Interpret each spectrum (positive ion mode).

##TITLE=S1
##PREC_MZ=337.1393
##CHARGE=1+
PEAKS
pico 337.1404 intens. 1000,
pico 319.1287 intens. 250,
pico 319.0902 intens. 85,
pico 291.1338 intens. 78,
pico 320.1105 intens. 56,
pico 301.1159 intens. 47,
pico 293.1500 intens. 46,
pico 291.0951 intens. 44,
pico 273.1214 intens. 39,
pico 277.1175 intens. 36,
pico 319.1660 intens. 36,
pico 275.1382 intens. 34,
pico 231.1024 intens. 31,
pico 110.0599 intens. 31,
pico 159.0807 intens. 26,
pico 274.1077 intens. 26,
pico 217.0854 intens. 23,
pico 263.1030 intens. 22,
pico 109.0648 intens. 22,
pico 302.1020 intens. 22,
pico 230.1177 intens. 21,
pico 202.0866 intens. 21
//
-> Ion formula probably C16H21N2O6+. Elutes at 2.0 min.
Fragment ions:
  337.1404 = C16H21N2O6+ (precursor)
  319.1287 = C16H19N2O5+ (loss of H2O)
  302.1020 = C16H16NO5+ (loss of H2O + NH3)
  293.1500 = C15H21N2O4+ (loss of CO2)
  291.1338 = C15H19N2O4+ (loss of CH2O2)
  277.1175 = C14H17N2O4+ (loss of C2H4O2)
  275.1382 = C15H19N2O3+ (loss of CH2O3)
  274.1077 = C15H16NO4+ (loss of CH5NO2)
  273.1214 = C12H19NO6+•
  263.1030 = C13H15N2O4+ (loss of C3H6O2)
  231.1024 = C14H15O3+ (loss of C2H6N2O3)
  230.1177 = C14H16NO2+ (loss of C2H5NO4)
  217.0854 = C13H13O3+ (loss of C3H8N2O3)
  202.0866 = C12H12NO2+ (loss of C4H9NO4)
  159.0807 = C11H11O+ (loss of C5H10N2O5)
  110.0599 = C6H8NO+
  109.0648 = C7H9O+

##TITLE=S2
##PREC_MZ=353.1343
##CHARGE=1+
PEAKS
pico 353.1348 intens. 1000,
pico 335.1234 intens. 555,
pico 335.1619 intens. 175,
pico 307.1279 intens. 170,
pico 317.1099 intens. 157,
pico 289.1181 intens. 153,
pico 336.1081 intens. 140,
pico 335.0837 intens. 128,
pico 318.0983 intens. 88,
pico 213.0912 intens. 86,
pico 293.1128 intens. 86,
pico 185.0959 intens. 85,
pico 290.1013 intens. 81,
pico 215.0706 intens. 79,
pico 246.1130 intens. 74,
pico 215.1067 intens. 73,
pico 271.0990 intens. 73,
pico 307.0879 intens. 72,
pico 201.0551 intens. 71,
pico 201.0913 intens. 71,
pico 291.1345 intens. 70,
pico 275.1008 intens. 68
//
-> Ion formula probably C16H21N2O7+. Elutes at 2.1 min.
Fragment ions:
  353.1348 = C16H21N2O7+ (precursor)
  336.1081 = C16H18NO7+ (loss of NH3)
  335.1234 = C16H19N2O6+ (loss of H2O)
  318.0983 = C16H16NO6+ (loss of H2O + NH3)
  307.1279 = C15H19N2O5+ (loss of CH2O2)
  293.1128 = C14H17N2O5+ (loss of C2H4O2)
  291.1345 = C15H19N2O4+ (loss of CH2O3)
  290.1013 = C15H16NO5+ (loss of CH5NO2)
  289.1181 = C15H17N2O4+ (loss of CH2O2 + H2O)
  275.1008 = C11H17NO7+•
  246.1130 = C14H16NO3+ (loss of C2H5NO4)
  215.1067 = C14H15O2+ (loss of C2H6N2O5)
  215.0706 = C13H11O3+ (loss of C3H10N2O4)
  213.0912 = C14H13O2+ (loss of C2H8N2O5)
  201.0913 = C13H13O2+ (loss of C3H8N2O5)
  201.0551 = C12H9O3+ (loss of C4H12N2O4)
  185.0959 = C13H13O+ (loss of C3H8N2O6)

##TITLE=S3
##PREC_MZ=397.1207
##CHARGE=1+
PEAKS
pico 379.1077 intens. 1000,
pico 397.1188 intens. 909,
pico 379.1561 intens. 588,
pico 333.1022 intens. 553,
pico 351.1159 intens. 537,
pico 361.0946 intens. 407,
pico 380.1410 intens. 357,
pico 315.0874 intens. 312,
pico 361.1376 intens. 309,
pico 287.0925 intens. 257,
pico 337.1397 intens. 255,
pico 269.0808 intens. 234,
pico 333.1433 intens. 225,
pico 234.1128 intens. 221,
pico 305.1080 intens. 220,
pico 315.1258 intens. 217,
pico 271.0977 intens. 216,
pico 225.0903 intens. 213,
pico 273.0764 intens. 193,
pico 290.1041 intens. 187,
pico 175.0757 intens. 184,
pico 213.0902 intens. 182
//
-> Ion formula probably C24H17N2O4+. Elutes at 2.1 min.

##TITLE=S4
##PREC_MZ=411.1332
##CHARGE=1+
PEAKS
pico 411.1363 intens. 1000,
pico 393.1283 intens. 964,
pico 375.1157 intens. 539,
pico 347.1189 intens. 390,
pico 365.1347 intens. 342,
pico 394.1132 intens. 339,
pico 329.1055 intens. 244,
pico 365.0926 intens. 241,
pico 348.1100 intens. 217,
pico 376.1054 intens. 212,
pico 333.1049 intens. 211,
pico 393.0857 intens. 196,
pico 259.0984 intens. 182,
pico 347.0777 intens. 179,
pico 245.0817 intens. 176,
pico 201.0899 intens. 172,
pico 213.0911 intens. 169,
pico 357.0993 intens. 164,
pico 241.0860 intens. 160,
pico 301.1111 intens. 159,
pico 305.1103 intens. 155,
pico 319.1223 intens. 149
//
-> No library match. No formula scored well. Mass differences fit C2H6O to 365.0926. Elutes at 2.1 min.

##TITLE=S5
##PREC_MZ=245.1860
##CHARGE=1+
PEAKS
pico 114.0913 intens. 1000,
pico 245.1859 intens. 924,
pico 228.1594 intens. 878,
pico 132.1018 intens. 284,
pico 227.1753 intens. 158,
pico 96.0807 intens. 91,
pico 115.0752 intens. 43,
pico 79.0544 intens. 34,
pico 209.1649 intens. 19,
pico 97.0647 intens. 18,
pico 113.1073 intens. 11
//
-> Likely N-(6-aminohexanoyl)-6-aminohexanoic acid, NCCCCCC(=O)NCCCCCC(=O)O (C12H24N2O3, [M+H]+). Likely class: Fatty Acyls. Elutes at 2.1 min.
Fragment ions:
  245.1859 = C12H25N2O3+ (precursor)
  228.1594 = C12H22NO3+ (loss of NH3)
  227.1753 = C12H23N2O2+ (loss of H2O)
  132.1018 = C6H14NO2+ (*NCCCCCC(=O)O)
  115.0752 = C6H11O2+ (*CCCCCC(=O)O)
  114.0913 = C6H12NO+ (*C(=O)CCCCCN)
  96.0807 = C6H10N+ (loss of C6H15NO3)
Candidates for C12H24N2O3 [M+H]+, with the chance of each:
  0.74 N-(6-aminohexanoyl)-6-aminohexanoic acid, NCCCCCC(=O)NCCCCCC(=O)O
  0.26 other

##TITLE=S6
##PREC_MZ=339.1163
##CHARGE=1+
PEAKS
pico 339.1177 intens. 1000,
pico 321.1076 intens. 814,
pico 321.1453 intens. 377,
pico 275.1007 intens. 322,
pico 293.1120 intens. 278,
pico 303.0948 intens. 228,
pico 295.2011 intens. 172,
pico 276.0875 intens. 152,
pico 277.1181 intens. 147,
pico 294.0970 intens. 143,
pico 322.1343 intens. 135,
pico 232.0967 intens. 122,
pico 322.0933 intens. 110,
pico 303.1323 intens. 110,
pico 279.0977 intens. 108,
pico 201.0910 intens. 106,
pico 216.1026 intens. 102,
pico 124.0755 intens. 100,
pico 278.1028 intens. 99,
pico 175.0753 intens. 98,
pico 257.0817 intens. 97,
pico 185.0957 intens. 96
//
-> Likely formula C15H18N2O7 ([M+H]+, ion C15H19N2O7+). Elutes at 2.1 min.
Fragment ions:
  339.1177 = C15H19N2O7+ (precursor)
  322.0933 = C15H16NO7+ (loss of NH3)
  321.1076 = C15H17N2O6+ (loss of H2O)
  294.0970 = C14H16NO6+ (loss of CH3NO)
  293.1120 = C14H17N2O5+ (loss of CH2O2)
  279.0977 = C13H15N2O5+ (loss of C2H4O2)
  278.1028 = C14H16NO5+ (loss of CH3NO2)
  277.1181 = C14H17N2O4+ (loss of CH2O3)
  276.0875 = C14H14NO5+ (loss of CH5NO2)
  275.1007 = C11H17NO7+•
  232.0967 = C13H14NO3+ (loss of C2H5NO4)
  216.1026 = C13H14NO2+ (loss of C2H5NO5)
  201.0910 = C13H13O2+ (loss of C2H6N2O5)
  185.0957 = C13H13O+ (loss of C2H6N2O6)
  175.0753 = C11H11O2+ (loss of C4H8N2O5)
  124.0755 = C7H10NO+

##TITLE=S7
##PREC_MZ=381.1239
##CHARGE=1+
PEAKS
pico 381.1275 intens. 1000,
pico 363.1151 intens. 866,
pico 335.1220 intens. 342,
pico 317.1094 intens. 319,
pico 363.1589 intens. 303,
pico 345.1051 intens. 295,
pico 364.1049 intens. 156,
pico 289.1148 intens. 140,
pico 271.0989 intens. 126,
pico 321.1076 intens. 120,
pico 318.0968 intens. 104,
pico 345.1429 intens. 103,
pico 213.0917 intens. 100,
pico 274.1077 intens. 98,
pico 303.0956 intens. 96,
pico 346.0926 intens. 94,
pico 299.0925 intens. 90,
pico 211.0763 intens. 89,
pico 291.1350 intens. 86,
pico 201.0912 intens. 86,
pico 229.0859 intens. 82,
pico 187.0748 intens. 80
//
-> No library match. No formula scored well. Elutes at 2.1 min.

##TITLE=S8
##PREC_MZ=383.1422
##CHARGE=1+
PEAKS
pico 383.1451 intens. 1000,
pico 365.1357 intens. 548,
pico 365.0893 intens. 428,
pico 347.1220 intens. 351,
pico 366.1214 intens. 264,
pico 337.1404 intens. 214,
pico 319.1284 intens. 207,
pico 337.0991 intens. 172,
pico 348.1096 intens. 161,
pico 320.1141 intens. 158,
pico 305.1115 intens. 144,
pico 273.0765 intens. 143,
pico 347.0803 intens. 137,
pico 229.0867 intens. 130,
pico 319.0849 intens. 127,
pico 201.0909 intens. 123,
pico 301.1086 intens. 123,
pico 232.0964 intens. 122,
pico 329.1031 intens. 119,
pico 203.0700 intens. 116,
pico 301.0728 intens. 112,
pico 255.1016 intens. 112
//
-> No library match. No formula scored well. Mass differences fit 2 H2O to 347.1220. Elutes at 2.0 min.

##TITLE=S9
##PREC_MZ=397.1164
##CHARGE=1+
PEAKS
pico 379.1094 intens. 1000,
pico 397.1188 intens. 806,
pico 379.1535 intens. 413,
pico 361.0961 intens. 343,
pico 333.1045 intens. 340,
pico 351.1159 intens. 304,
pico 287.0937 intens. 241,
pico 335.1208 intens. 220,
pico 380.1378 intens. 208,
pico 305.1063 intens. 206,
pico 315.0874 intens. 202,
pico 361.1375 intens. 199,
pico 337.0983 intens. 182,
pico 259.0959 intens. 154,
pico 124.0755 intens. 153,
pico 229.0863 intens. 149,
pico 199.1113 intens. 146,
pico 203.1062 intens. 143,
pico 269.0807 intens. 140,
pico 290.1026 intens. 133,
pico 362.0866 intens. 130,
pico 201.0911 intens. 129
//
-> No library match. No formula scored well. Mass differences fit 2 H2O to 361.0961. Low-mass fragments fit 124.0755 C7H10NO+. Elutes at 2.0 min.

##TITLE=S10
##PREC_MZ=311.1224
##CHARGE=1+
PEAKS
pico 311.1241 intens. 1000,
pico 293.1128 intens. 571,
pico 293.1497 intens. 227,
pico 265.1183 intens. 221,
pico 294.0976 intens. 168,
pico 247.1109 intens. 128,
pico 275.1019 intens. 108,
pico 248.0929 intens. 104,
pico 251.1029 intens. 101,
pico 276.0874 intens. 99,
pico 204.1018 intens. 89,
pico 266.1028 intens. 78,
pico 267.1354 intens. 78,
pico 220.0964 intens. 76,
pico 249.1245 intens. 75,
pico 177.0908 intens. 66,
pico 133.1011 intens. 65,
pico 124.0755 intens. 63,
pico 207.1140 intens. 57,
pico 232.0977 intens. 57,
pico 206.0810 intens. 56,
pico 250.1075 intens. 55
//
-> Likely formula C14H18N2O6 ([M+H]+, ion C14H19N2O6+). Elutes at 2.0 min.
Fragment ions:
  311.1241 = C14H19N2O6+ (precursor)
  294.0976 = C14H16NO6+ (loss of NH3)
  293.1128 = C14H17N2O5+ (loss of H2O)
  276.0874 = C14H14NO5+ (loss of H2O + NH3)
  275.1019 = C14H15N2O4+ (loss of 2 H2O)
  266.1028 = C13H16NO5+ (loss of CH3NO)
  265.1183 = C13H17N2O4+ (loss of CH2O2)
  251.1029 = C12H15N2O4+ (loss of C2H4O2)
  250.1075 = C13H16NO4+ (loss of CH3NO2)
  249.1245 = C13H17N2O3+ (loss of CH2O3)
  232.0977 = C13H14NO3+ (loss of CH5NO3)
  220.0964 = C12H14NO3+ (loss of C2H5NO3)
  206.0810 = C11H12NO3+ (loss of C3H7NO3)
  204.1018 = C12H14NO2+ (loss of C2H5NO4)
  177.0908 = C11H13O2+ (loss of C3H6N2O4)
  133.1011 = C10H13+ (loss of C4H6N2O6)
  124.0755 = C7H10NO+ (loss of C7H9NO5)

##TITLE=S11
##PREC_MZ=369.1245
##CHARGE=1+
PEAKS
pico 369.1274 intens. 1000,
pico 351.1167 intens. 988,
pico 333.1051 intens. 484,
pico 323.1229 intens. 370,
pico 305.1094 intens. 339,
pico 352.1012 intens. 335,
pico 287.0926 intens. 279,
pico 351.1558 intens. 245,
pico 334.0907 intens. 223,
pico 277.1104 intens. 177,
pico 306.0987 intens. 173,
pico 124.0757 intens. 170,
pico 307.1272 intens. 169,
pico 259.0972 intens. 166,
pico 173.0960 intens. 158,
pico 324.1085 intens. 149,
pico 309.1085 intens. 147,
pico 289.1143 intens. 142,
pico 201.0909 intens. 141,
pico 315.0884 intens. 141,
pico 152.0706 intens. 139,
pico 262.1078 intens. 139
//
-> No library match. No formula scored well. Mass differences fit CH2O2 + H2O to 305.1094. Low-mass fragments fit 152.0706 C8H10NO2+, 124.0757 C7H10NO+. Elutes at 2.1 min.

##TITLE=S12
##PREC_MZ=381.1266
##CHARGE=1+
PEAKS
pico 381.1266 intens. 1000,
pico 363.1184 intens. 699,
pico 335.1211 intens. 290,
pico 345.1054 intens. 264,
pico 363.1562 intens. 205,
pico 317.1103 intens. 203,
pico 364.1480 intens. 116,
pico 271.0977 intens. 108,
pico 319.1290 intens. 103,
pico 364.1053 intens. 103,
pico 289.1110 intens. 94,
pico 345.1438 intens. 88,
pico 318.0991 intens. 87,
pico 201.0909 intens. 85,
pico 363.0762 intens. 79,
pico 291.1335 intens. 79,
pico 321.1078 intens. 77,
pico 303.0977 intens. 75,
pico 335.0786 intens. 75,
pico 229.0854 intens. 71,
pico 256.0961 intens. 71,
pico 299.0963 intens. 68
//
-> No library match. Tentative formulas, best first: C18H22FN2O4S+ 0.14. Mass differences fit 2 H2O to 345.1054, CH2O2 to 335.1211, CH2O2 + H2O to 317.1103. Elutes at 2.0 min.

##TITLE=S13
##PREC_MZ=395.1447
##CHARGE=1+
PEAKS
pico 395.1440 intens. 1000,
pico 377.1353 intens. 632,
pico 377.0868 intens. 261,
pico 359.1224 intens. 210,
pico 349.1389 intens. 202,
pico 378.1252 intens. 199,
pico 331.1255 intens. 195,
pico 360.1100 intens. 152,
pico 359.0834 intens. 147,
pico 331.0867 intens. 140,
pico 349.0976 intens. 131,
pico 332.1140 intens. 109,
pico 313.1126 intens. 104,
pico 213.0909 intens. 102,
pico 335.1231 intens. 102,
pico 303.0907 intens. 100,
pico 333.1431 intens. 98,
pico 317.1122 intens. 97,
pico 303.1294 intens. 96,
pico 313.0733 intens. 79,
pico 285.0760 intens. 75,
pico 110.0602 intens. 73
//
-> Ion formula probably C18H23N2O8+. Elutes at 2.1 min.
Fragment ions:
  395.1440 = C18H23N2O8+ (precursor)
  377.1353 = C18H21N2O7+ (loss of H2O)
  359.1224 = C18H19N2O6+ (loss of 2 H2O)
  349.1389 = C17H21N2O6+ (loss of CH2O2)
  335.1231 = C16H19N2O6+ (loss of C2H4O2)
  333.1431 = C17H21N2O5+ (loss of CH2O3)
  332.1140 = C17H18NO6+ (loss of CH5NO2)
  331.1255 = C14H21NO8+•
  317.1122 = C16H17N2O5+ (loss of C2H6O3)
  285.0760 = C16H13O5+ (loss of C2H10N2O3)
  213.0909 = C14H13O2+ (loss of C4H10N2O6)
  110.0602 = C6H8NO+

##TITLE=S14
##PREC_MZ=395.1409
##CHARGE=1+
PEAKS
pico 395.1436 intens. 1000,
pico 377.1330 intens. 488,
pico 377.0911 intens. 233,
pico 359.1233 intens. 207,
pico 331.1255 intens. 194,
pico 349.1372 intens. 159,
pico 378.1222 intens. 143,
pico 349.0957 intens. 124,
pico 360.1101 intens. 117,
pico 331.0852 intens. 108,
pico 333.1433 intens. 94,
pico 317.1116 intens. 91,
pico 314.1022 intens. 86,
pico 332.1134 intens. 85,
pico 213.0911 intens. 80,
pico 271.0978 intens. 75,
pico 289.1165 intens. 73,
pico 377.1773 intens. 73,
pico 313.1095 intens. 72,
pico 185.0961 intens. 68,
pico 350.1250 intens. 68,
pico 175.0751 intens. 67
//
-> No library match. No formula scored well. Mass differences fit CH2O2 + H2O to 331.1255. Elutes at 2.1 min.

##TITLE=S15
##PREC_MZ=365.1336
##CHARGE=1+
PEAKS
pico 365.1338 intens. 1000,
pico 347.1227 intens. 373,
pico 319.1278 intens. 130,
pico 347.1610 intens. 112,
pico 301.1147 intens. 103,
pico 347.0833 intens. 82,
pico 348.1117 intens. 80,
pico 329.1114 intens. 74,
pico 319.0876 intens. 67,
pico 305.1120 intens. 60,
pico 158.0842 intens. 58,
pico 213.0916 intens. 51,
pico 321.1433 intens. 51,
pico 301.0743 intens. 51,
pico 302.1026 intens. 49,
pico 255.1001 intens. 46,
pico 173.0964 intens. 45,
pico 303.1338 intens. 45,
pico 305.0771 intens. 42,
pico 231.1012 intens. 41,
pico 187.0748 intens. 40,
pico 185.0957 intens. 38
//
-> Ion formula probably C17H21N2O7+. Elutes at 2.1 min.
Fragment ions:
  365.1338 = C17H21N2O7+ (precursor)
  347.1227 = C17H19N2O6+ (loss of H2O)
  321.1433 = C16H21N2O5+ (loss of CO2)
  319.1278 = C16H19N2O5+ (loss of CH2O2)
  305.1120 = C15H17N2O5+ (loss of C2H4O2)
  305.0771 = C14H13N2O6+ (loss of C3H8O)
  303.1338 = C16H19N2O4+ (loss of CH2O3)
  302.1026 = C16H16NO5+ (loss of CH5NO2)
  301.1147 = C13H19NO7+•
  231.1012 = C14H15O3+ (loss of C3H6N2O4)
  213.0916 = C14H13O2+ (loss of C3H8N2O5)
  187.0748 = C12H11O2+ (loss of C5H10N2O5)
  185.0957 = C13H13O+ (loss of C4H8N2O6)
  173.0964 = C12H13O+ (loss of C5H8N2O6)
  158.0842 = C10H10N2+•

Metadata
Source given for the study: environmental samples
MS platform: Q Exactive
Preparation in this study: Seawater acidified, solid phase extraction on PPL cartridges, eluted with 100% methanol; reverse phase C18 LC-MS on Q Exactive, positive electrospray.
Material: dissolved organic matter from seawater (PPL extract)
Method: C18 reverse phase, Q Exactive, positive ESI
Extract: solid phase extraction (PPL), methanol
Project: Lab ETNP 2017 and 2018
Tags: DOM, marine metabolomes
